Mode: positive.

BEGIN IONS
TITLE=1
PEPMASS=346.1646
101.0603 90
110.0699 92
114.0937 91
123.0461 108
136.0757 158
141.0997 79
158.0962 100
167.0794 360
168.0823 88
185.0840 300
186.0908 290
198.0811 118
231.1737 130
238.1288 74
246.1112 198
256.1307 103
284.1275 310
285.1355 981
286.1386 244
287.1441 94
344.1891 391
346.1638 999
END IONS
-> Tentative composition C19H24NO5+. Estimated probability 0.61. Observed at 1.0 min.
Ranked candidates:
  COC(=O)C12CCC(=O)c3ccc(C)c(c31)N(C(=O)OC(C)(C)C)C2 as [M+H]+: 7%
  COC(=O)C12CCC(=O)c3c(C)ccc(c31)N(C(=O)OC(C)(C)C)C2 as [M+H]+: 4%
  CC(=O)OCC12CCC(C)=CC1OC1C3(O)N=C(C)OC3C2(C)C12CO2 as [M+H-H2O]+: 3%
  other: 86%
Peaks:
  m/z 346.1638 precursor
  m/z 285.1355 C17H19NO3+•
  m/z 284.1275 C17H18NO3+ (loss of C2H6O2)
  m/z 256.1307 C13H20O5+•
  m/z 246.1112 C14H16NO3+
  m/z 231.1737 C16H23O+
  m/z 186.0908 C12H12NO+
  m/z 185.0840 C12H11NO+•
  m/z 158.0962 C11H12N+
  m/z 136.0757 C8H10NO+
  m/z 101.0603 C5H9O2+

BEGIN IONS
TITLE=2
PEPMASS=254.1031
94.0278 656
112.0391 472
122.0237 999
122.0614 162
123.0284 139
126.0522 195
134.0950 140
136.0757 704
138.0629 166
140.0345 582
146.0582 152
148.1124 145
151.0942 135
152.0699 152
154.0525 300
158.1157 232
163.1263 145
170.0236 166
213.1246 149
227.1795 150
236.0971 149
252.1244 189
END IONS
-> Likely formula C12H15NO5 ([M+H]+, ion C12H16NO5+). Estimated probability 0.81. Observed at 1.0 min.
Peaks:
  m/z 152.0699 C8H10NO2+
  m/z 148.1124 C10H14N+
  m/z 140.0345 C6H6NO3+
  m/z 136.0757 C8H10NO+
  m/z 122.0237 C6H4NO2+
  m/z 112.0391 C5H6NO2+
  m/z 94.0278 C5H4NO+

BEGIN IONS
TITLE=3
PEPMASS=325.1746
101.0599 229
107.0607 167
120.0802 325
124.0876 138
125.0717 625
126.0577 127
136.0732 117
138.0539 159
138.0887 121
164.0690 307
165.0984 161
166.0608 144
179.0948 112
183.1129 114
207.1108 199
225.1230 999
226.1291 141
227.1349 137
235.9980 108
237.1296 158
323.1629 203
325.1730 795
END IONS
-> Candidate ion formulas, none certain: C16H25N2O5+, score 0.09. Fragments with one fitting formula: 125.0717 C6H9N2O+, 120.0802 C8H10N+, 101.0599 C5H9O2+. Observed at 1.0 min.

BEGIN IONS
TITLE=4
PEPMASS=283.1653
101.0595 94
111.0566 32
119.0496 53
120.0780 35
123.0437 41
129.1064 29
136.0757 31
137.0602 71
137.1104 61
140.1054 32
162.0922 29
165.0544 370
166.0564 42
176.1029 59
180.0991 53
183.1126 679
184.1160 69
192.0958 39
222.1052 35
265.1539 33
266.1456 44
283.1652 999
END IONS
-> Likely formula C14H22N2O4 ([M+H]+, ion C14H23N2O4+). Estimated probability 0.79. Observed at 1.0 min.
Peaks:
  m/z 283.1652 precursor
  m/z 265.1539 C14H21N2O3+ (loss of H2O)
  m/z 183.1126 C9H15N2O2+
  m/z 165.0544 C9H9O3+
  m/z 162.0922 C10H12NO+
  m/z 137.0602 C8H9O2+
  m/z 136.0757 C8H10NO+
  m/z 123.0437 C7H7O2+
  m/z 119.0496 C8H7O+
  m/z 101.0595 C5H9O2+

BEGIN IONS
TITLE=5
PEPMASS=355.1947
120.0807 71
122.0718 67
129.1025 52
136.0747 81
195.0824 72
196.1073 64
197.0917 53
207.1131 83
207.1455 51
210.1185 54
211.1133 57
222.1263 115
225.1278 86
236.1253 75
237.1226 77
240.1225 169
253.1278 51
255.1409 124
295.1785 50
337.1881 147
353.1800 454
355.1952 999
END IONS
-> Fragments with one fitting formula: 129.1025 C6H13N2O+, 120.0807 C8H10N+. Observed at 1.0 min.

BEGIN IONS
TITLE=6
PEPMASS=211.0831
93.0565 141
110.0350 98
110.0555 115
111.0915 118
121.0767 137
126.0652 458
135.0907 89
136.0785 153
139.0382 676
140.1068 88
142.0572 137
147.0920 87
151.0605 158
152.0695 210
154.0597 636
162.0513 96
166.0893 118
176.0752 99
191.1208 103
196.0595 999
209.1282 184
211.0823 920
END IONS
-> Likely formula C8H10N4O3 ([M+H]+, ion C8H11N4O3+). Estimated probability 0.73. Observed at 1.1 min.
Ranked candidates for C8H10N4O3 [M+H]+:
  1,3,7-trimethyluric acid, Cn1c(=O)c2c(nc(O)n2C)n(C)c1=O: 34%
  1,7,9-trimethyl-3H-purine-2,6,8-trione, Cn1c(=O)[nH]c2c(c1=O)n(C)c(=O)n2C: 4%
  2-methoxy-1,7-dimethyl-9H-purine-6,8-dione, COc1nc2nc(O)n(C)c2c(=O)n1C (in silico): 3%
  other: 59%
Peaks:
  m/z 211.0823 precursor
  m/z 196.0595 C7H8N4O3+•
  m/z 152.0695 C6H8N4O+•
  m/z 151.0605 C6H7N4O+ (loss of C2H4O2)
  m/z 126.0652 C5H8N3O+ (loss of C3H3NO2)
  m/z 121.0767 C7H9N2+ (loss of CH2N2O3)
  m/z 111.0915 C6H11N2+ (loss of C2N2O3)
  m/z 110.0350 C4H4N3O+
  m/z 93.0565 C6H7N+•

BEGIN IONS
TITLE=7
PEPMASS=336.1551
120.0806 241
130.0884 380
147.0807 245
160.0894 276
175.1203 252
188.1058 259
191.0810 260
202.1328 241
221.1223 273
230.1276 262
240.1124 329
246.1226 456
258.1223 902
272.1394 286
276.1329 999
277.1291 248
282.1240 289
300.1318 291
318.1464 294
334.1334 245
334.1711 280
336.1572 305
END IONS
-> Likely formula C16H21N3O5 ([M+H]+, ion C16H22N3O5+). Estimated probability 0.79. Observed at 1.1 min.
Peaks:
  m/z 336.1572 precursor
  m/z 318.1464 C16H20N3O4+ (loss of H2O)
  m/z 282.1240 C16H16N3O2+ (loss of 3 H2O)
  m/z 277.1291 C15H19NO4+•
  m/z 276.1329 C14H18N3O3+ (loss of C2H4O2)
  m/z 272.1394 C15H18N3O2+ (loss of CH2O2 + H2O)
  m/z 258.1223 C14H16N3O2+ (loss of C2H6O3)
  m/z 246.1226 C13H16N3O2+ (loss of C3H6O3)
  m/z 240.1124 C14H14N3O+ (loss of C2H8O4)
  m/z 230.1276 C13H16N3O+
  m/z 202.1328 C12H16N3+
  m/z 191.0810 C10H11N2O2+
  m/z 188.1058 C12H14NO+
  m/z 147.0807 C10H11O+
  m/z 120.0806 C8H10N+

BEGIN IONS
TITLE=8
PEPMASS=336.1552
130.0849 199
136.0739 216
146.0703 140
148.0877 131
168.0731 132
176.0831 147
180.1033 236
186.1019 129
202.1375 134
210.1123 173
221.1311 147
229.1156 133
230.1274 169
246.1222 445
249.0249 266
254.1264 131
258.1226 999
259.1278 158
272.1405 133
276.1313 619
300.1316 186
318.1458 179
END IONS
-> Likely formula C16H21N3O5 ([M+H]+, ion C16H22N3O5+). Estimated probability 0.80. Observed at 1.1 min.
Ranked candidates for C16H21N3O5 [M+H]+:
  Cc1nccn1-c1cccc(NCC(=O)C(O)C(O)C(O)CO)c1 (in silico): 5%
  Cn1nc(-c2ccccc2)cc1NCC(=O)C(O)C(O)C(O)CO (in silico): 5%
  other: 90%
Peaks:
  m/z 318.1458 C16H20N3O4+ (loss of H2O)
  m/z 272.1405 C15H18N3O2+ (loss of CH2O2 + H2O)
  m/z 258.1226 C14H16N3O2+ (loss of C2H6O3)
  m/z 254.1264 C12H18N2O4+•
  m/z 246.1222 C13H16N3O2+ (loss of C3H6O3)
  m/z 230.1274 C13H16N3O+
  m/z 210.1123 C11H16NO3+
  m/z 186.1019 C11H12N3+
  m/z 176.0831 C11H12O2+•
  m/z 148.0877 C8H10N3+
  m/z 146.0703 C8H8N3+

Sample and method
Source: Homo sapiens
Instrument: maXis
Study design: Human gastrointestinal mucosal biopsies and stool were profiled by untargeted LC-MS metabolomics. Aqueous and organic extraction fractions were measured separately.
Method: aqueous extract, maXis
Material: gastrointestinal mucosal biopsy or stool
Study: Human dataset
Tags: Human, Gastrointestinal tract
